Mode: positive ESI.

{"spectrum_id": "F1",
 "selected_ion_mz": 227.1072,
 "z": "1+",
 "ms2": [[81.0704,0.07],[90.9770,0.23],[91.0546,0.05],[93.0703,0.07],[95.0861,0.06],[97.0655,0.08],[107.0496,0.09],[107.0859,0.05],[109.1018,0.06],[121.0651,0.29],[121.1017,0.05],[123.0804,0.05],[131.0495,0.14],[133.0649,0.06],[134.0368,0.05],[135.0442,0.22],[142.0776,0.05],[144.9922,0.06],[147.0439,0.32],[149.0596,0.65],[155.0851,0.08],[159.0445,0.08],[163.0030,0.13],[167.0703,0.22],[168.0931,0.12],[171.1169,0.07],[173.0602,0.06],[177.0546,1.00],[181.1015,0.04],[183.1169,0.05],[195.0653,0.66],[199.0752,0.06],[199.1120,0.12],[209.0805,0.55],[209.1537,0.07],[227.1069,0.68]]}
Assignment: Ion formula probably C15H15O2+. May be an in-source fragment. Much of the strong signal is not assigned to this ion. RT = 244 s

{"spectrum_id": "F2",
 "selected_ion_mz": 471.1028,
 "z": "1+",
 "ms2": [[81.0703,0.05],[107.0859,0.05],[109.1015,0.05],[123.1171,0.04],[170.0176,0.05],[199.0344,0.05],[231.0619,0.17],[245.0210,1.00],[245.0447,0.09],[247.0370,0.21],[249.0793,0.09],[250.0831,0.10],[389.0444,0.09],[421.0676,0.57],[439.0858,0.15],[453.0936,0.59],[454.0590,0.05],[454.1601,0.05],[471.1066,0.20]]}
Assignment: Neutral losses: H2O to 453.0936. Formula candidates: C14H25N4O10P2+ (85% of fragment height). Top candidate: [M+H]+ of C14H24N4O10P2. Under C14H25N4O10P2+: main product ions: 453.0936 C14H23N4O9P2+, 421.0676 C13H19N4O8P2+, 250.0831 C11H12N3O4+, 231.0619 C8H11N2O6+, 199.0344 C7H7N2O5+, 123.1171 C9H15+, 109.1015 C8H13+, 107.0859 C8H11+, 81.0703 C6H9+. RT = 266 s

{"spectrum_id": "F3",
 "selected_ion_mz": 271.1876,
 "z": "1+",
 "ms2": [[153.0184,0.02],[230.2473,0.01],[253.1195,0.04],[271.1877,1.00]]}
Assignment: The ion is C13H28NaO4+. Another ion of the same compound would help confirm this. RT = 286 s

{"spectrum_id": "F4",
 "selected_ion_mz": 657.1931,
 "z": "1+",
 "ms2": [[92.8767,0.03],[191.0709,0.04,"C11H11O3+"],[197.0213,0.07,"C10H6NaO3+"],[198.0283,0.24,"C10H7NaO3+•"],[213.0535,0.06,"C11H10NaO3+"],[217.0842,0.07,"C11H14NaO3+"],[227.0323,0.04],[228.0407,0.05],[229.0464,0.22],[244.0706,0.06],[245.0779,0.43],[269.1144,1.00,"C15H18NaO3+"],[314.9062,0.03],[371.0536,0.05,"C20H12NaO6+"],[375.0839,0.05,"C20H16NaO6+"],[389.1003,0.04,"C21H18NaO6+"],[393.1329,0.05],[403.0791,0.19,"C21H16NaO7+"],[419.1111,0.05,"C22H20NaO7+"],[421.1270,0.04],[422.1321,0.06],[435.1041,0.14],[450.1289,0.09],[503.1878,0.03],[593.1415,0.04],[597.1709,0.08],[625.1700,0.08,"C33H30NaO11+ (loss of CH4O)"],[657.1874,0.16]]}
Assignment: Ion formula probably C34H34NaO12+. Another ion of the same compound would help confirm this. RT = 314 s

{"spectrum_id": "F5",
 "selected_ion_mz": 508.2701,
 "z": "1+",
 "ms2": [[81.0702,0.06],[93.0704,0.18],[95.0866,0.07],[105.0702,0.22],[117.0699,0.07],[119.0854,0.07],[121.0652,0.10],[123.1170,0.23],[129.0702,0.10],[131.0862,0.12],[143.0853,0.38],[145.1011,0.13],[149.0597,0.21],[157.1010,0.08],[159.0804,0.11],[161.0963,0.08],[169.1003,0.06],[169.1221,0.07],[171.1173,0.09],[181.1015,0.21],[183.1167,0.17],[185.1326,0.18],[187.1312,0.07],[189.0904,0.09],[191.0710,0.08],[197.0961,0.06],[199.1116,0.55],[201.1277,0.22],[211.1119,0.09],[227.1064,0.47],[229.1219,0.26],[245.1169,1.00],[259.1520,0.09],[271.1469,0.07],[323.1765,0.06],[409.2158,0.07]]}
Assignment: By mass alone: 171.1173 C13H15+, 157.1010 C12H13+, 145.1011 C11H13+, 143.0853 C11H11+, 131.0862 C10H11+, 129.0702 C10H9+, 123.1170 C9H15+, 121.0652 C8H9O+, 119.0854 C9H11+, 117.0699 C9H9+, 105.0702 C8H9+, 93.0704 C7H9+, 81.0702 C6H9+. Formula candidates: C30H38NO6+ (94% of fragment height). RT = 339 s

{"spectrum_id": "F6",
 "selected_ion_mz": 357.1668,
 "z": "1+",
 "ms2": [[90.9771,0.17],[199.0366,0.39,"C10H8NaO3+"],[203.0678,0.04],[213.0524,0.05,"C11H10NaO3+"],[220.9343,0.15],[231.0626,1.00,"C11H12NaO4+"],[287.8856,0.02],[288.9221,0.05],[325.1408,0.78,"C18H22NaO4+ (loss of CH4O)"],[357.1665,0.25,"C19H26NaO5+ precursor"]]}
Assignment: Ion formula probably C19H26NaO5+. RT = 350 s

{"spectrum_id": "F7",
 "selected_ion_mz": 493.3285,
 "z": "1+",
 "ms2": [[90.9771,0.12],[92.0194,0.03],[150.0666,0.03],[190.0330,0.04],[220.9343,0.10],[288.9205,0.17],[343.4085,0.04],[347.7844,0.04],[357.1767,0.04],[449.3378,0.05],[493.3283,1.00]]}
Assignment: The ion is C30H46NaO4+. Another ion of the same compound would help confirm this. RT = 403 s

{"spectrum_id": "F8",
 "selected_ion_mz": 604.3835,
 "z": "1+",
 "ms2": [[87.0445,0.35,"C4H7O2+"],[104.0771,0.02],[121.0651,0.20,"C8H9O+"],[161.0953,0.04],[163.0753,0.13,"C10H11O2+"],[177.1273,1.00,"C12H17O+ (*Cc1cc(C)c(O)c(C(C)(C)C)c1)"],[201.9270,0.02],[207.1014,0.65,"C12H15O3+"],[219.1381,0.09,"C14H19O2+ (*C(=O)CCc1cc(C)c(O)c(C(C)(C)C)c1)"],[263.1639,0.75,"C16H23O3+ (*CCOC(=O)CCc1cc(C)c(O)c(C(C)(C)C)c1)"],[545.3348,0.03],[604.3843,0.03,"C34H54NO8+ precursor"]]}
Assignment: Likely Cc1cc(CCC(=O)OCCOCCOCCOC(=O)CCc2cc(C)c(O)c(C(C)(C)C)c2)cc(C(C)(C)C)c1O (C34H50O8, [M+NH4]+). RT = 447 s.
Possible structures for C34H50O8 [M+NH4]+ (probability): Cc1cc(CCC(=O)OCCOCCOCCOC(=O)CCc2cc(C)c(O)c(C(C)(C)C)c2)cc(C(C)(C)C)c1O (0.85) | other (0.15)

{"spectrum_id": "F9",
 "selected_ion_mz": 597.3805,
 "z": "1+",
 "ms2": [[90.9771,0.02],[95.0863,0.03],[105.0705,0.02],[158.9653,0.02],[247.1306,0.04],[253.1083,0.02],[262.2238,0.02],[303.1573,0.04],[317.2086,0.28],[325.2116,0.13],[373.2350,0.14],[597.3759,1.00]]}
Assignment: By mass alone: 105.0705 C8H9+, 95.0863 C7H11+. RT = 518 s

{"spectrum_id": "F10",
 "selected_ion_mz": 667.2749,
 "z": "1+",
 "ms2": [[76.8856,0.04],[90.9771,0.11],[91.9460,0.04],[124.8695,0.04],[158.9637,0.08],[159.1245,0.04,"C6H15N4O+"],[200.9525,0.07],[226.9517,0.19],[311.2939,0.05],[333.2036,0.07],[335.8396,0.05],[385.2117,0.05,"C22H29N2O4+"],[435.2174,0.08],[465.2277,0.06],[479.2078,0.29],[493.2226,0.11],[494.2289,0.09,"C27H32N3O6+"],[505.1846,0.07],[517.2234,1.00],[549.2497,0.96],[565.2406,0.07],[575.2296,0.31,"C34H31N4O5+ (loss of C3H8O3)"],[593.2374,0.54],[607.2579,0.30],[608.2563,0.11],[635.2497,0.99,"C36H35N4O7+ (loss of CH4O)"],[667.2761,0.64,"C37H39N4O8+ precursor"]]}
Assignment: Ion formula probably C37H39N4O8+. A better scan would help confirm this. RT = 585 s

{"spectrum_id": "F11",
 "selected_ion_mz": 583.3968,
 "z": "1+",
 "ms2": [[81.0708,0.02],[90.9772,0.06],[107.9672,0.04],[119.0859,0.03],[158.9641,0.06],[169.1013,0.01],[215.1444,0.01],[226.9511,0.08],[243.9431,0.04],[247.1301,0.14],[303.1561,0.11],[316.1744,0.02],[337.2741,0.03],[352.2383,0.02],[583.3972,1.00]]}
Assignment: By mass alone: 169.1013 C13H13+, 119.0859 C9H11+. RT = 626 s

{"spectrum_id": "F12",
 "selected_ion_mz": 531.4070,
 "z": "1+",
 "ms2": [[77.0063,0.03],[83.0861,0.05,"C6H11+"],[85.1018,0.10,"C6H13+"],[90.9772,0.11],[97.1018,0.09,"C7H13+"],[105.0008,1.00,"C3H5O2S+"],[107.1446,0.02],[111.1172,0.06,"C8H15+"],[119.0861,0.04,"C9H11+"],[123.0114,0.05,"C3H7O3S+"],[152.1752,0.02],[158.9643,0.08],[226.9519,0.09],[345.2078,0.06]]}
Assignment: [M+H]+ of C30H58O5S; probably CCCCCCCCCCCCOC(=O)CCSCCC(=O)OCCCCCCC(O)CCCCC or a near isomer. RT = 711 s.
Possible structures for C30H58O5S [M+H]+ (probability): Didodecyl 3,3'-sulphinylbispropionate, CCCCCCCCCCCCOC(=O)CC[S+]([O-])CCC(=O)OCCCCCCCCCCCC (0.20) | CCCCCCCCCCCCOC(=O)CCSCC(O)C(=O)OCCCCCCCCCCCC (0.07) | CCCCCCCCCCCCOC(=O)CCSCCC(=O)OCCCCCCCCCCCCO (in silico) (0.06) | CCCCCCCCCCCCOC(=O)CCSCCC(=O)OCCCCCCC(O)CCCCC (0.05) | other (0.62)

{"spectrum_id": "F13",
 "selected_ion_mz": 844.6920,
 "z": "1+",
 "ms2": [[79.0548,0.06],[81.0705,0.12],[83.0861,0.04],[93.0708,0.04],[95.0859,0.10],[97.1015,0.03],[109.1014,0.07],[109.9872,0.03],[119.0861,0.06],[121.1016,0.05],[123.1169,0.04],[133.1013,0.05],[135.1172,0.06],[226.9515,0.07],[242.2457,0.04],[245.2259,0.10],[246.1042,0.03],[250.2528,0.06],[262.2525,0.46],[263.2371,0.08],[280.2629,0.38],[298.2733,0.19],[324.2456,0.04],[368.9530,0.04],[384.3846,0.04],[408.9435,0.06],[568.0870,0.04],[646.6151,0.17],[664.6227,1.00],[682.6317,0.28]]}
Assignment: By mass alone: 135.1172 C10H15+, 133.1013 C10H13+, 121.1016 C9H13+, 119.0861 C9H11+, 109.1014 C8H13+, 95.0859 C7H11+, 81.0705 C6H9+, 79.0548 C6H7+. RT = 734 s

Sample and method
Species: Stachytarpheta cayennensis
Mass spectrometer: Q Exactive
Sample: extract: methanol-water (4:1); method: C18 reverse phase, positive mode, Q Exactive; latitude and longitude as deposited: 21.62 N, 158.02 W; material: plant
Title: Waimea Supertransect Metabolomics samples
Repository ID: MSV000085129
